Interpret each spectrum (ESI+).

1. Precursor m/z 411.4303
MAIN PEAKS [>15%]: 74.0973 [C4H12N+]; 88.1133 [C5H14N+]; 100.1123 [C6H14N+]; 311.1775; 312.3263 [C20H42NO+ (C6H13N lost)]; 324.3264 [C21H42NO+ (C5H13N lost)]; 393.3704; 394.2992; 411.4294 [precursor]
OTHER PEAKS [<15%]: 59.0616; 59.0662; 83.0851 [C6H11+]; 109.1019 [C8H13+]; 147.1209; 149.0205; 151.0299; 155.1013; 263.2366; 268.1660; 275.2822; 310.1812; 310.2147; 312.1547; 312.2661; 324.1857; 351.2664; 366.2077; 394.2552
Interpretation: Tentative composition C26H55N2O+. RT 264 s.
Chance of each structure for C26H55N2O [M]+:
  diethyl-methyl-[3-(octadecanoylamino)propyl]azanium, CCCCCCCCCCCCCCCCCC(=O)NCCC[N+](C)(CC)CC, p=0.16
  something else, p=0.84

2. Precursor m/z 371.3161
MAIN PEAKS [>15%]: 59.0630; 111.0436 [C6H7O2+]; 129.0542 [C6H9O3+]; 241.1806 [C14H25O3+ (C8H18O lost)]; 259.1895 [C14H27O4+ (C8H16 lost)]; 371.3168 [precursor]
OTHER PEAKS [<15%]: 57.0713; 71.0855 [C5H11+]; 73.0509; 83.0502 [C5H7O+]; 83.0892; 88.1128; 100.1134; 101.0611; 101.1168; 141.0649; 147.0638; 159.0151; 272.1621; 284.1584; 288.1043; 326.2769; 326.2954; 326.3399; 353.2245; 354.1556; 354.2001; 354.3402
Interpretation: Ion C22H43O4+, likely [M+H]+ of C22H42O4; structure open. Likely class: Fatty Acyls. This scan alone may not settle the call. RT 250 s.
Chance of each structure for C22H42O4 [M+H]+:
  Dioctyl adipate, CCCCCCCCOC(=O)CCCCC(=O)OCCCCCCCC, p=0.30
  Di(2-ethylhexyl) adipate, CCCCC(CC)COC(=O)CCCCC(=O)OCC(CC)CCCC, p=0.24
  something else, p=0.46

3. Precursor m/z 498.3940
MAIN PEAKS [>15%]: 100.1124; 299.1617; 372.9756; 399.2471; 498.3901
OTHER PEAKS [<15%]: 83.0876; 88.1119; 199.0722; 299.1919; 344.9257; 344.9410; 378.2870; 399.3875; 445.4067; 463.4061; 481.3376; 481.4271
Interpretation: Fragments with one fitting formula: 100.1124 C6H14N+, 88.1119 C5H14N+. RT 258 s.

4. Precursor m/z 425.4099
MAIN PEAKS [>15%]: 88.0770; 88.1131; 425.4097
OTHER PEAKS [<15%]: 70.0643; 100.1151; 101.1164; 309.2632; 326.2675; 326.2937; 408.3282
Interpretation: Fragments with one fitting formula: 88.1131 C5H14N+, 70.0643 C4H8N+. RT 270 s.

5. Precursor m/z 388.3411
MAIN PEAKS [>15%]: 111.0438 [C6H7O2+]; 129.0545 [C6H9O3+]; 147.0650 [C6H11O4+]; 259.1893 [C14H27O4+ from *OC(=O)CCCCC(=O)OCC(CC)CCCC]; 371.2311; 371.3143 [C22H43O4+ (NH3 lost)]
OTHER PEAKS [<15%]: 71.0865; 100.1127; 101.0617; 133.0846; 241.1784
Interpretation: [M+NH4]+ of C22H42O4, probably Di(2-ethylhexyl) adipate, CCCCC(CC)COC(=O)CCCCC(=O)OCC(CC)CCCC. Likely class: Fatty Acyls. RT 250 s.
Chance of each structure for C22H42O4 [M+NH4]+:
  Di(2-ethylhexyl) adipate, CCCCC(CC)COC(=O)CCCCC(=O)OCC(CC)CCCC, p=0.83
  Dioctyl adipate, CCCCCCCCOC(=O)CCCCC(=O)OCCCCCCCC, p=0.07
  something else, p=0.10

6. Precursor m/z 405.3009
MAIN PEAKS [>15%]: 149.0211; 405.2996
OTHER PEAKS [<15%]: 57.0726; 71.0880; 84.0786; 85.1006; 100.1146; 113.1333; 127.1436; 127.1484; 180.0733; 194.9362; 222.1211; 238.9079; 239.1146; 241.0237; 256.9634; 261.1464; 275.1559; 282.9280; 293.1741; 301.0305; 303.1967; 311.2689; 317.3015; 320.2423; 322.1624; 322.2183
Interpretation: Tentative composition C25H41O4+. RT 257 s.

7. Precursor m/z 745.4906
MAIN PEAKS [>15%]: 219.1738 [C15H23O+]; 728.4608 [C44H62N3O6+ (NH3 lost)]; 745.4865 [precursor]
OTHER PEAKS [<15%]: 163.1107; 672.3936
Interpretation: [M+NH4]+ of C44H61N3O6; best candidate, uncertain: CC(C)(C)c1cc(Cn2c(=O)n(Cc3cc(C(C)(C)C)c(O)c(C(C)(C)C)c3)c(=O)n(Cc3cc(C(C)(C)C)c(O)c(C(C)(C)C)c3)c2=O)ccc1O. Likely class: Benzene and substituted derivatives. RT 248 s.
Chance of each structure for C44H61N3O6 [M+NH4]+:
  CC(C)(C)c1cc(Cn2c(=O)n(Cc3cc(C(C)(C)C)c(O)c(C(C)(C)C)c3)c(=O)n(Cc3cc(C(C)(C)C)c(O)c(C(C)(C)C)c3)c2=O)ccc1O, p=0.67
  something else, p=0.33

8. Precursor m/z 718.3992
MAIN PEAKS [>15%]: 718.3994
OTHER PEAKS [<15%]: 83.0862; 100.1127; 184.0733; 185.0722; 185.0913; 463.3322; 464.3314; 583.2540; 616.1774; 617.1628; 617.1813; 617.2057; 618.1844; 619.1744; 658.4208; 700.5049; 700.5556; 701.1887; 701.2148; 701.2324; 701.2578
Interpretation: Fragments with one fitting formula: 100.1127 C6H14N+, 83.0862 C6H11+. RT 256 s.

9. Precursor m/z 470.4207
MAIN PEAKS [>15%]: 100.1126 [C6H14N+]; 351.2570; 410.2889; 470.4193 [precursor]
OTHER PEAKS [<15%]: 83.0862 [C6H11+]; 88.1115 [C5H14N+]; 228.2364; 353.3347; 371.2348; 383.3324; 393.2502; 453.2917; 453.4029
Interpretation: Ion formula C28H56NO4+; adduct and structure open. This scan alone may not settle the call. RT 251 s.

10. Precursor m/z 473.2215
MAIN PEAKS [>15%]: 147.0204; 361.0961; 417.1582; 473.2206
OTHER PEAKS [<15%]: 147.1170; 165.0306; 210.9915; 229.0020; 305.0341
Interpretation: Mass differences fit C4H8 to 417.1582. Tentative formulas, best first: C23H39O6P2+ (97% of fragment height). RT 271 s.

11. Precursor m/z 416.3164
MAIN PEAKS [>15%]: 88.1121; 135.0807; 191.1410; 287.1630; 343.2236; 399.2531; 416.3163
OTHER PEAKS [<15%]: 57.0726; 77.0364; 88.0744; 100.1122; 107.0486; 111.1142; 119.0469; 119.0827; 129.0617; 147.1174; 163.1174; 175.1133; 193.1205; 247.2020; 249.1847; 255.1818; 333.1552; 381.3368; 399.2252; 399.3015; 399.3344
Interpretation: Ion formula C26H42NO3+; adduct and structure open. This scan alone may not settle the call. RT 257 s.

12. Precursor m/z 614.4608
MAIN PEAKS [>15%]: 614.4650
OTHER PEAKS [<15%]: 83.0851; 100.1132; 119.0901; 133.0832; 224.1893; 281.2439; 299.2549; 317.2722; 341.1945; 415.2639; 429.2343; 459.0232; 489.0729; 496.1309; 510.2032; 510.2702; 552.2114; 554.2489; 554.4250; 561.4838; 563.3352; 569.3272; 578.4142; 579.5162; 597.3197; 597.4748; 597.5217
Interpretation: Fragments with one fitting formula: 100.1132 C6H14N+, 83.0851 C6H11+. RT 252 s.

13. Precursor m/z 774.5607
MAIN PEAKS [>15%]: 184.0726 [C5H15NO4P+]; 756.5524 [C42H79NO8P+ (H2O lost)]; 774.5610 [precursor]
Interpretation: Probably PC 34:2;O, C42H80NO9P, as [M+H]+. RT 261 s.

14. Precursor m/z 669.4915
MAIN PEAKS [>15%]: 610.4195 [C32H62NNaO6P+ (C3H9N lost)]; 669.4914 [precursor]
OTHER PEAKS [<15%]: 59.0639; 100.1126 [C6H14N+]; 146.9817; 363.1717; 476.4269 [C34H54N+ (CH17NNaO6P lost)]; 486.4279; 570.3298; 587.3906; 609.2949; 609.4299; 637.5490
Interpretation: Ion C35H71N2NaO6P+, likely [M+Na]+ of C35H71N2O6P; structure open. Likely class: Sphingolipids. RT 261 s.

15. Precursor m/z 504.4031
MAIN PEAKS [>15%]: 100.1116 [C6H14N+]; 504.4025 [precursor]
OTHER PEAKS [<15%]: 83.0850 [C6H11+]; 114.0886; 149.0237 [C8H5O3+]; 369.3468; 391.2704; 405.2930; 421.2220
Interpretation: Tentative composition C31H54NO4+. This scan alone may not settle the call. RT 258 s.

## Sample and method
Source: Homo sapiens
Sample metadata: method: reversed-phase LC-MS, positive mode, QTOF; treatment: rest; material: plasma; clinical group: scleroderma, low risk of PAH
Title: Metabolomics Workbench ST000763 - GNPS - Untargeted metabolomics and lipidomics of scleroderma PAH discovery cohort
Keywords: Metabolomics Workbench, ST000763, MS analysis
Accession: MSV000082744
